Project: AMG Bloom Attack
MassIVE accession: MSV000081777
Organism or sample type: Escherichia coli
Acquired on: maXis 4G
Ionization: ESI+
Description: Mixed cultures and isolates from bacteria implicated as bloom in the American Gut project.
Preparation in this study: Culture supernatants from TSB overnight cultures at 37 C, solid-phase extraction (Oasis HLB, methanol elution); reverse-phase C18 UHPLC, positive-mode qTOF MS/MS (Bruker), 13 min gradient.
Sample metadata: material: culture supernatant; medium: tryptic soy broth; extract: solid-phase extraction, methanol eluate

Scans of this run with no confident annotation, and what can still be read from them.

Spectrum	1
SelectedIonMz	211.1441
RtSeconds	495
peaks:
83.0711(153) 86.0956(1387)[C5H12N+] 98.0595(323)[C5H8NO+] 100.0696(169) 110.1003(161) 114.0910(169)[C6H12NO+]
115.0946(355) 122.0697(242) 137.0739(234) 138.1205(186) 140.1420(193)[C9H18N+] 154.0773(403)
155.1547(613)[C9H19N2+] 165.1095(153) 168.0709(177) 183.1501(556)[C10H19N2O+] 195.1169(202) 211.1436(10000)[C11H19N2O2+ (precursor)]
Result: Ion C11H19N2O2+, likely [M+H]+ of C11H18N2O2; structure open.
Possible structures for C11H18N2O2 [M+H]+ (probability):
- Cyclo(proline-leucine), CC(C)CC1NC(=O)C2CCCN2C1=O 0.25
- CCCCC1NC(=O)C2CCCN2C1=O 0.08
- something else 0.67

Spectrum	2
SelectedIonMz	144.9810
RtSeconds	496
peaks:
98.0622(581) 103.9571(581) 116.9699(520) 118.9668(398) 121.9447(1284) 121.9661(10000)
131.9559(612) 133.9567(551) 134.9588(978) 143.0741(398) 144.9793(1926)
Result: Tentative composition C2H7ClO3P+. A better scan would help confirm this. Much of the strong signal is not assigned to this ion.

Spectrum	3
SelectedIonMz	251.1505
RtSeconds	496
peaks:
83.0573(997) 86.0952(2852)[C5H12N+] 110.0709(1409)[C5H8N3+] 120.0810(859)[C8H10N+] 125.0698(859)[C6H9N2O+] 148.0683(1065)
150.1099(894) 175.1476(619) 178.1363(653) 195.1136(756)[C10H15N2O2+] 209.0855(653) 223.1581(790)
233.1349(721) 234.1337(721) 249.1390(550) 251.1510(10000)[C12H19N4O2+ (precursor)]
Result: Ion C12H19N4O2+, likely [M+H]+ of C12H18N4O2; structure open. Likely class: Carboxylic acids and derivatives.
Possible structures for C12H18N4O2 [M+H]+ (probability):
- Cyclo(histidyl-leucyl), CC(C)CC1NC(=O)C(Cc2cnc[nH]2)NC1=O 0.06
- CCC(C)C1NC(=O)C(Cc2cnc[nH]2)NC1=O (in silico) 0.04
- 3-tert-butyl-6-(1H-imidazol-5-ylmethyl)piperazine-2,5-dione, CC(C)(C)C1NC(=O)C(Cc2cnc[nH]2)NC1=O 0.04
- something else 0.86

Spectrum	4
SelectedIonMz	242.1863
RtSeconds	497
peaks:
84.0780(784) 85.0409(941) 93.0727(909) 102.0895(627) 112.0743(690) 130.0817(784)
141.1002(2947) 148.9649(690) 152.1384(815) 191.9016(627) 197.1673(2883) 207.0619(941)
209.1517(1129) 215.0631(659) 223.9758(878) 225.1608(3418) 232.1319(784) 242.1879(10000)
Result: Tentative composition C12H24N3O2+. A better scan would help confirm this.

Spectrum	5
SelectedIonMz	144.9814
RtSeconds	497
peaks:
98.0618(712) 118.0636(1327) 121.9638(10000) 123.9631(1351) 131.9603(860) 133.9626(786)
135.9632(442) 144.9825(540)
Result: Reads as inorganic or metal-containing ion.

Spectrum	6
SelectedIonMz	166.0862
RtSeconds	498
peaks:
83.0556(600) 104.0579(395) 109.0985(360) 111.0904(275) 112.0882(360) 120.0798(10000)[C8H10N+ phenylalanine immonium]
121.0839(1492) 121.9338(240) 122.0826(549) 124.0856(2126) 125.0775(343) 131.0494(412)[C9H7O+]
139.1086(292) 142.9591(497) 147.0411(463) 149.0534(617) 149.1044(532) 166.0883(2915)
Result: Likely Phenylalanine, NC(Cc1ccccc1)C(=O)O (C9H11NO2, [M+H]+). A better scan would help confirm this.
Possible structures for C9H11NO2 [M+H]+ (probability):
- Phenylalanine, NC(Cc1ccccc1)C(=O)O 0.82
- something else 0.18

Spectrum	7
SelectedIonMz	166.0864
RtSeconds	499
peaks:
79.0542(324) 91.0525(533)[C7H7+] 95.0570(1296) 109.0919(741) 120.0790(10000)[C8H10N+] 121.0856(555)
122.0694(648) 124.0856(2522) 125.0847(1459) 139.0838(787) 149.0540(533)
Result: Tentatively Phenylalanine, NC(Cc1ccccc1)C(=O)O (C9H11NO2, [M+H]+).
Possible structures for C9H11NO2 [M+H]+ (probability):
- Phenylalanine, NC(Cc1ccccc1)C(=O)O 0.60
- something else 0.40

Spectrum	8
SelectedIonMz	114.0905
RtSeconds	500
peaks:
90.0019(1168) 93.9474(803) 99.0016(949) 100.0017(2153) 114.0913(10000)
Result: Tentative composition C6H12NO+. A better scan would help confirm this.

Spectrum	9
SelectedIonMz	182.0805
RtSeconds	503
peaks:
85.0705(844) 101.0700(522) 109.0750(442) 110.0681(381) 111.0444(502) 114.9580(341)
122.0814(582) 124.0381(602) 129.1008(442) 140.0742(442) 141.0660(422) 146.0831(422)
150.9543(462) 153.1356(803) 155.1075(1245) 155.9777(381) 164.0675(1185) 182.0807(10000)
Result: The ion is C9H12NO3+. A better scan would help confirm this.

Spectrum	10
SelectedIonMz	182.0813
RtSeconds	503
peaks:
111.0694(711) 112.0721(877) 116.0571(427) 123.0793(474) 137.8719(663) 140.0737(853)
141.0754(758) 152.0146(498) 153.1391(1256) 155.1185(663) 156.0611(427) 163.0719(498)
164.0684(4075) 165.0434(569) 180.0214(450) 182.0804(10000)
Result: Tentative composition C9H12NO3+.

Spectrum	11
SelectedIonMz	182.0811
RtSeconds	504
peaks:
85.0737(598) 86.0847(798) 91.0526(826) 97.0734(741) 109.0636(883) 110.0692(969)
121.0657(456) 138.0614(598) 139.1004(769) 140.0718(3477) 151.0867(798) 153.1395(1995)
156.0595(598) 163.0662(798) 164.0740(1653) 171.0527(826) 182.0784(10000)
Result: By mass alone: 140.0718 C7H10NO2+.

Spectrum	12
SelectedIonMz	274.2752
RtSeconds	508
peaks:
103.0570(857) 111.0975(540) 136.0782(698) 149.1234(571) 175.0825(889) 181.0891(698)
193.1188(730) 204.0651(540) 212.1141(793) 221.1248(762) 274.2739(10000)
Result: Tentative composition C16H36NO2+. A better scan would help confirm this.

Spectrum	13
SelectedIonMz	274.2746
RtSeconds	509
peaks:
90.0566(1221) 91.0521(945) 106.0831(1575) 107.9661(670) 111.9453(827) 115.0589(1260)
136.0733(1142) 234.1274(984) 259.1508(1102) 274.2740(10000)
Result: Tentative composition C16H36NO2+.

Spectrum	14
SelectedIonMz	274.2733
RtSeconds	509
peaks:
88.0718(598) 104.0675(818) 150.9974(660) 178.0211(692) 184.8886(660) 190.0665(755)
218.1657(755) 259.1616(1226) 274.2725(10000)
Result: Tentative composition C16H36NO2+. A better scan would help confirm this.

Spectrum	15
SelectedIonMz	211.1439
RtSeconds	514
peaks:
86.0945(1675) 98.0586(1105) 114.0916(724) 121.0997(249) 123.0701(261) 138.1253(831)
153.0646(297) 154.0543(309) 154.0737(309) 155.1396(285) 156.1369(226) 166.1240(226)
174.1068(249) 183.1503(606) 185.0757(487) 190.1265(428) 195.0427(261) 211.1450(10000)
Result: The ion is C11H19N2O2+.

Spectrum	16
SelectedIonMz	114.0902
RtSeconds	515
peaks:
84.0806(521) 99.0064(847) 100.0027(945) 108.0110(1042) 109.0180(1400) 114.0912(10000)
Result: The ion is C6H12NO+. A better scan would help confirm this.

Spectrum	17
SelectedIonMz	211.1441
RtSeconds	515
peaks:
80.0468(265) 85.1014(284)[C6H13+] 86.0958(1445)[C5H12N+] 98.0588(192)[C5H8NO+] 114.0889(375) 115.0500(229)[C4H7N2O2+]
127.0703(183) 136.1223(229) 138.1269(576)[C9H16N+] 142.1223(183)[C8H16NO+] 145.0742(201)[C9H9N2+] 152.1073(165)[C9H14NO+]
154.0692(275) 168.0711(229) 183.1600(531) 195.0906(183) 209.1361(357) 211.1441(10000)[C11H19N2O2+ (precursor)]
Result: Ion C11H19N2O2+, likely [M+H]+ of C11H18N2O2; structure open.
Possible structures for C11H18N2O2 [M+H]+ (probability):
- Cyclo(proline-leucine), CC(C)CC1NC(=O)C2CCCN2C1=O 0.07
- CCCCC1NC(=O)C2CCCN2C1=O 0.07
- something else 0.86

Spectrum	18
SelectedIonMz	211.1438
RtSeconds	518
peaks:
81.0682(209)[C6H9+] 84.0389(164) 86.0958(1212)[C5H12N+] 87.0950(232) 98.0581(628)[C5H8NO+] 100.0761(179)[C5H10NO+]
110.0594(187)[C6H8NO+] 111.0202(254)[C4H3N2O2+] 114.0900(292)[C6H12NO+] 135.1165(217)[C10H15+] 138.1387(337) 140.1439(217)[C9H18N+]
154.0684(494) 156.1548(224) 167.1623(239) 183.1470(486)[C10H19N2O+] 185.0729(224) 211.1442(10000)[C11H19N2O2+ (precursor)]
Result: [M+H]+ of C11H18N2O2; a weak lead is Cyclo(proline-leucine), CC(C)CC1NC(=O)C2CCCN2C1=O or something close to it.
Possible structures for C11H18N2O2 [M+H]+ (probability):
- Cyclo(proline-leucine), CC(C)CC1NC(=O)C2CCCN2C1=O 0.34
- CCCCC1NC(=O)C2CCCN2C1=O 0.10
- something else 0.56

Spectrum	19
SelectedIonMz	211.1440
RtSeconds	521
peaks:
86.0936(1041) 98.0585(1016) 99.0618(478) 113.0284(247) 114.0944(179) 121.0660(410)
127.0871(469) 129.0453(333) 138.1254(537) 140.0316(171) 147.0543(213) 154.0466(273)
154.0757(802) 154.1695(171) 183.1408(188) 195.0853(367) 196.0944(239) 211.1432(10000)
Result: Tentative composition C11H19N2O2+.

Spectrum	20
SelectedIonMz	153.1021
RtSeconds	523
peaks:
95.0838(456)[C7H11+] 110.0583(737)[C6H8NO+] 121.0739(526) 124.0868(1053) 125.0797(632) 134.0544(772)
135.0904(2175)[C8H11N2+] 153.1026(10000)[C8H13N2O+ (precursor)]
Result: Ion C8H13N2O+, likely [M+H]+ of C8H12N2O; structure open.
Possible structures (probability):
- 1-hydroxy-N,4,6-trimethylpyridin-2-imine, CN=c1cc(C)cc(C)n1O as [M+H]+ 0.31
- 3,3a,4,5,6,7-hexahydro-2H-cyclohepta[c]pyrazol-8-one, O=C1CCCCC2CNN=C12 as [M+H]+ 0.09
- 2-tert-butyl-1-hydroxypyrimidin-1-ium, CC(C)(C)c1nccc[n+]1O as [M]+ 0.07
- something else 0.53

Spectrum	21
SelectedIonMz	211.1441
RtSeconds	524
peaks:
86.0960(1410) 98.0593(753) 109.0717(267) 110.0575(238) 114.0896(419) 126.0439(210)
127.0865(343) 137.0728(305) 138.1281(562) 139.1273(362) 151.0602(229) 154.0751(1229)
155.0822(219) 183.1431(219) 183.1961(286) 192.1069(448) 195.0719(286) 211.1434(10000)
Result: [M+H]+ of C11H18N2O2; a weak lead is Cyclo(proline-leucine), CC(C)CC1NC(=O)C2CCCN2C1=O or something close to it.

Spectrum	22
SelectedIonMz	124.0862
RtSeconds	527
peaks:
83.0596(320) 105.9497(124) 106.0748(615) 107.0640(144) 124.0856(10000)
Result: Tentative composition C6H10N3+.

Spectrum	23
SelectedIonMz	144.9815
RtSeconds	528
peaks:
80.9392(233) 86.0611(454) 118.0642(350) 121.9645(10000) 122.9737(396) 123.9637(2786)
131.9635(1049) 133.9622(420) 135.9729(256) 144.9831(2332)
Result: Reads as inorganic or metal-containing ion.

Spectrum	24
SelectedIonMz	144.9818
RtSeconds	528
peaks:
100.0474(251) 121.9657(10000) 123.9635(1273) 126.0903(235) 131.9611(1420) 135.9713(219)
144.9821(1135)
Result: Reads as inorganic or metal-containing ion.

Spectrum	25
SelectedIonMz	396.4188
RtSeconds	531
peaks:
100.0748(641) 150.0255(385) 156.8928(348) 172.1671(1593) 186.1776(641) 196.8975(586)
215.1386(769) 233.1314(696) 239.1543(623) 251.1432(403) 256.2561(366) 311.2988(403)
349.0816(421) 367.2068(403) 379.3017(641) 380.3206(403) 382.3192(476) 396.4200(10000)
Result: Tentative composition C26H54NO+. A better scan would help confirm this.
